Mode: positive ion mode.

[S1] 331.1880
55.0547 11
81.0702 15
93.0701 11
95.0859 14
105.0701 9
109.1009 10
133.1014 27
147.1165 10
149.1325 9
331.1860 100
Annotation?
Fragments with one fitting formula: 149.1325 C11H17+, 147.1165 C11H15+, 109.1009 C8H13+, 105.0701 C8H9+, 95.0859 C7H11+, 93.0701 C7H9+, 81.0702 C6H9+, 55.0547 C4H7+. Retention time: 6.2 min.

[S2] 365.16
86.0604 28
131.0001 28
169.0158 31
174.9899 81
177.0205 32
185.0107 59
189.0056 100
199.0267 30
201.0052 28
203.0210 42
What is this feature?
Fragments with one fitting formula: 86.0604 C4H8NO+. Retention time: 6.3 min.

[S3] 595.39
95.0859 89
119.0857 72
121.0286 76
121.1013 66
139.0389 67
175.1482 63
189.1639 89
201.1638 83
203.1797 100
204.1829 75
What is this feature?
Fragments with one fitting formula: 139.0389 C7H7O3+, 119.0857 C9H11+, 95.0859 C7H11+. Retention time: 6.4 min.

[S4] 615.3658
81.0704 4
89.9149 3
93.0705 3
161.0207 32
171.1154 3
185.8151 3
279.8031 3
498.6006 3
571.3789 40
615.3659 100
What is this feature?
Fragments with one fitting formula: 93.0705 C7H9+, 81.0704 C6H9+. Retention time: 6.4 min.

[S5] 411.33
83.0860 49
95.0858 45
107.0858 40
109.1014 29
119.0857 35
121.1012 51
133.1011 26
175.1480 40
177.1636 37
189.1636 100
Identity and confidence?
Fragments with one fitting formula: 119.0857 C9H11+, 109.1014 C8H13+, 107.0858 C8H11+, 95.0858 C7H11+, 83.0860 C6H11+. Retention time: 6.4 min.

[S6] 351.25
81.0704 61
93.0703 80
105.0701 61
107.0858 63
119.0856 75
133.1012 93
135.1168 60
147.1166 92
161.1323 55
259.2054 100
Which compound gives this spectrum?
Fragments with one fitting formula: 147.1166 C11H15+, 119.0856 C9H11+, 107.0858 C8H11+, 105.0701 C8H9+, 93.0703 C7H9+, 81.0704 C6H9+. Retention time: 6.4 min.

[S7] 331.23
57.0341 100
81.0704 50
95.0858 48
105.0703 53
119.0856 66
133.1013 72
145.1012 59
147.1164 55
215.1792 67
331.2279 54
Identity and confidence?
Fragments with one fitting formula: 119.0856 C9H11+, 105.0703 C8H9+, 95.0858 C7H11+, 81.0704 C6H9+, 57.0341 C3H5O+. Retention time: 6.5 min.

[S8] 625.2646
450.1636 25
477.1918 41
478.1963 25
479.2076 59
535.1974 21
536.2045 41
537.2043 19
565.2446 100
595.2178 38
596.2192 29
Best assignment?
Unassigned. Retention time: 6.6 min.

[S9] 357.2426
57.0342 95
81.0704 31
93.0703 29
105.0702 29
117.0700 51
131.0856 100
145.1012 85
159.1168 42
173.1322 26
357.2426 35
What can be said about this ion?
Fragments with one fitting formula: 173.1322 C13H17+, 159.1168 C12H15+, 145.1012 C11H13+, 131.0856 C10H11+, 117.0700 C9H9+, 105.0702 C8H9+, 93.0703 C7H9+, 81.0704 C6H9+. Retention time: 6.6 min.

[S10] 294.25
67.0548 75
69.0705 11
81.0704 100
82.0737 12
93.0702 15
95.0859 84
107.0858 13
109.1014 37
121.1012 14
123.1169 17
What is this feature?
Fragments with one fitting formula: 93.0702 C7H9+, 81.0704 C6H9+, 69.0705 C5H9+, 67.0548 C5H7+. Retention time: 6.7 min.

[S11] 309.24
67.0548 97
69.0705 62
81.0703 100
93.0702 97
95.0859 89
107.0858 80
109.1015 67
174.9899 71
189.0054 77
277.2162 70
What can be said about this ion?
Fragments with one fitting formula: 109.1015 C8H13+, 107.0858 C8H11+, 95.0859 C7H11+, 93.0702 C7H9+, 81.0703 C6H9+, 69.0705 C5H9+, 67.0548 C5H7+. Retention time: 6.7 min.

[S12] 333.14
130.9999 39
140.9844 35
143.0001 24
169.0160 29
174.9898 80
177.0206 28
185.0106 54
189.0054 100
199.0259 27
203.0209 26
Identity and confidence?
No annotation. Retention time: 6.8 min.

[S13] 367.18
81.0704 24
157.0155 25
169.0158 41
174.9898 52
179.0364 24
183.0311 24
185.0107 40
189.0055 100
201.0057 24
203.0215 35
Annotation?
Fragments with one fitting formula: 81.0704 C6H9+. Retention time: 6.8 min.

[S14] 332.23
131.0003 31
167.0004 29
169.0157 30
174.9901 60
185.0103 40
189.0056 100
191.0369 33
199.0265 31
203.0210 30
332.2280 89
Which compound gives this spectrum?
No confident match or formula. Retention time: 6.8 min.

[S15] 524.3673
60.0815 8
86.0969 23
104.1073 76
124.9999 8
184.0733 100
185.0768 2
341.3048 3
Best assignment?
Fragments with one fitting formula: 104.1073 C5H14NO+, 86.0969 C5H12N+. Often a marker: 104.1073 (choline); isomers are possible. Retention time: 6.8 min.

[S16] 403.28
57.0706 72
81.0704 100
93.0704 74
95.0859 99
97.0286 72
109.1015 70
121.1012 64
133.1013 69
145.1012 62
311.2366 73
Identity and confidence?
Fragments with one fitting formula: 145.1012 C11H13+, 109.1015 C8H13+, 97.0286 C5H5O2+, 95.0859 C7H11+, 93.0704 C7H9+, 81.0704 C6H9+. Retention time: 6.8 min.

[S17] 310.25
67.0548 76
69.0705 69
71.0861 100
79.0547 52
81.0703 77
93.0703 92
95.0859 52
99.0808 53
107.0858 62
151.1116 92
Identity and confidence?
Fragments with one fitting formula: 151.1116 C10H15O+, 107.0858 C8H11+, 99.0808 C6H11O+, 95.0859 C7H11+, 93.0703 C7H9+, 81.0703 C6H9+, 79.0547 C6H7+, 71.0861 C5H11+, 69.0705 C5H9+, 67.0548 C5H7+. Retention time: 6.8 min.

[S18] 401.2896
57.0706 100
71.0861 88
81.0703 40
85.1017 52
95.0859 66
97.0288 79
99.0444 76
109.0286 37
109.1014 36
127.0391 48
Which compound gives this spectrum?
Fragments with one fitting formula: 127.0391 C6H7O3+, 109.1014 C8H13+, 109.0286 C6H5O2+, 99.0444 C5H7O2+, 97.0288 C5H5O2+, 95.0859 C7H11+, 85.1017 C6H13+, 81.0703 C6H9+, 71.0861 C5H11+. Retention time: 6.9 min.

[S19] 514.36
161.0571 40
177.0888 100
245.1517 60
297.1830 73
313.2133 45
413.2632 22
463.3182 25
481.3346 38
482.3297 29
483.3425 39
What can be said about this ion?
Best ion formula, uncertain: C32H49O5+. What was isolated is the M+1 isotope of that ion. Retention time: 6.9 min.

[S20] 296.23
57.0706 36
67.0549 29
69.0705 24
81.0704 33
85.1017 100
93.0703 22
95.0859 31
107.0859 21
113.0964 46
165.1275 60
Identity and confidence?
Best ion formula, uncertain: C18H31O3+. What was isolated is the M+1 isotope of that ion. Retention time: 7.0 min.

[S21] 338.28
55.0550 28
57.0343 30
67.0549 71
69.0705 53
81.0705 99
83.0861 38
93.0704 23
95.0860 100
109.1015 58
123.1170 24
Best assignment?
Fragments with one fitting formula: 123.1170 C9H15+, 109.1015 C8H13+, 95.0860 C7H11+, 93.0704 C7H9+, 83.0861 C6H11+, 81.0705 C6H9+. Retention time: 7.0 min.

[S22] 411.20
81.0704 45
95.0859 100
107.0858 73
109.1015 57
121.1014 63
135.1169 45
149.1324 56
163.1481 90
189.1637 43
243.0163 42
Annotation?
Fragments with one fitting formula: 163.1481 C12H19+, 149.1324 C11H17+, 109.1015 C8H13+, 107.0858 C8H11+, 95.0859 C7H11+, 81.0704 C6H9+. Retention time: 7.0 min.

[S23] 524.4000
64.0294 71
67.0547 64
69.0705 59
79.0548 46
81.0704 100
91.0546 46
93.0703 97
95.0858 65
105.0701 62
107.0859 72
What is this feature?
Fragments with one fitting formula: 107.0859 C8H11+, 105.0701 C8H9+, 95.0858 C7H11+, 93.0703 C7H9+, 91.0546 C7H7+, 81.0704 C6H9+, 79.0548 C6H7+, 69.0705 C5H9+, 67.0547 C5H7+. Often a marker: 91.0546 (benzyl or tropylium); isomers are possible. Retention time: 7.0 min.

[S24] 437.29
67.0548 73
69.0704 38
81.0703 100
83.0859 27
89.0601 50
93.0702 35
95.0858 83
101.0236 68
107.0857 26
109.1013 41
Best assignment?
Fragments with one fitting formula: 109.1013 C8H13+, 107.0857 C8H11+, 101.0236 C4H5O3+, 95.0858 C7H11+, 93.0702 C7H9+, 89.0601 C4H9O2+, 83.0859 C6H11+, 81.0703 C6H9+, 69.0704 C5H9+, 67.0548 C5H7+. Often a marker: 89.0601 (polyethylene glycol unit); isomers are possible. Retention time: 7.0 min.

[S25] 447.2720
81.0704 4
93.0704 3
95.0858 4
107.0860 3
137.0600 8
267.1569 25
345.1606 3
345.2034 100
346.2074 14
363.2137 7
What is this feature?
Fragments with one fitting formula: 137.0600 C8H9O2+. Retention time: 7.2 min.

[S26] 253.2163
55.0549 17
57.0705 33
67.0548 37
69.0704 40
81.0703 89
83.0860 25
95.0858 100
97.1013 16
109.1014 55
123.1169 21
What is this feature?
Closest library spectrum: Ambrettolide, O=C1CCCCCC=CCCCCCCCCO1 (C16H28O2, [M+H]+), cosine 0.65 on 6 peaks; too weak to name it. Fragments with one fitting formula: 123.1169 C9H15+, 109.1014 C8H13+, 97.1013 C7H13+, 95.0858 C7H11+, 83.0860 C6H11+, 81.0703 C6H9+, 69.0704 C5H9+, 67.0548 C5H7+. Retention time: 7.2 min.

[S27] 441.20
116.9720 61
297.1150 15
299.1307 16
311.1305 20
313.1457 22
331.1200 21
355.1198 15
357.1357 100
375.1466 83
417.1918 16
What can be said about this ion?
Unknown. Retention time: 7.2 min.

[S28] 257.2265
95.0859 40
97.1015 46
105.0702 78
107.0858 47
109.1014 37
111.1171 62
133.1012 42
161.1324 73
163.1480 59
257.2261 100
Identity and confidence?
Fragments with one fitting formula: 163.1480 C12H19+, 161.1324 C12H17+, 111.1171 C8H15+, 109.1014 C8H13+, 107.0858 C8H11+, 105.0702 C8H9+, 97.1015 C7H13+, 95.0859 C7H11+. Retention time: 7.3 min.

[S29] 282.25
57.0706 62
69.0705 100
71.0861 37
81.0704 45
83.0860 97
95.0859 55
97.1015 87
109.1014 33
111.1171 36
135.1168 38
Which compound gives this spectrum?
Fragments with one fitting formula: 81.0704 C6H9+, 71.0861 C5H11+, 69.0705 C5H9+. Retention time: 7.3 min.

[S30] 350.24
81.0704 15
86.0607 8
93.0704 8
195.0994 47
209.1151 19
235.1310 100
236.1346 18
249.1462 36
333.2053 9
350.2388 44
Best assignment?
Fragments with one fitting formula: 93.0704 C7H9+, 86.0607 C4H8NO+, 81.0704 C6H9+. Retention time: 7.4 min.

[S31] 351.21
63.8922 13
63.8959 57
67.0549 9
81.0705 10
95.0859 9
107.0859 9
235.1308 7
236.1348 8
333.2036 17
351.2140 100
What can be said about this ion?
Fragments with one fitting formula: 107.0859 C8H11+, 95.0859 C7H11+, 81.0705 C6H9+. Retention time: 7.4 min.

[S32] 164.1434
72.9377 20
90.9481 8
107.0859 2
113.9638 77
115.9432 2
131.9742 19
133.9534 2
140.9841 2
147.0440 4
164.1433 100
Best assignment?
Reads as inorganic or metal-containing ion. Retention time: 7.4 min.

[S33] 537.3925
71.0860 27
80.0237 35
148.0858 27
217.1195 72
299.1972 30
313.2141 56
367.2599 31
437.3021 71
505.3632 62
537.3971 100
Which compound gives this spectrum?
Fragments with one fitting formula: 71.0860 C5H11+. Retention time: 7.5 min.

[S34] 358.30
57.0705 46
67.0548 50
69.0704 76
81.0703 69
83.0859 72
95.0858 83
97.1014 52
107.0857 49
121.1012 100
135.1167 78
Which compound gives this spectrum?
Fragments with one fitting formula: 107.0857 C8H11+, 97.1014 C7H13+, 95.0858 C7H11+, 83.0859 C6H11+, 81.0703 C6H9+, 69.0704 C5H9+, 67.0548 C5H7+. Retention time: 7.5 min.

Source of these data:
Source: Euphorbiaceae
MS platform: Q-Exactive Plus
Preparation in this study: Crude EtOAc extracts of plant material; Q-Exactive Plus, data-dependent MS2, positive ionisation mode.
Extract: ethyl acetate
Setting: New Caledonia
Material: plant crude extract
Method: Q-Exactive Plus, ddMS2, positive mode
Project: New Caledonian Euphorbiaceae part1
Keywords: euphorbiaceae, new-caledonia
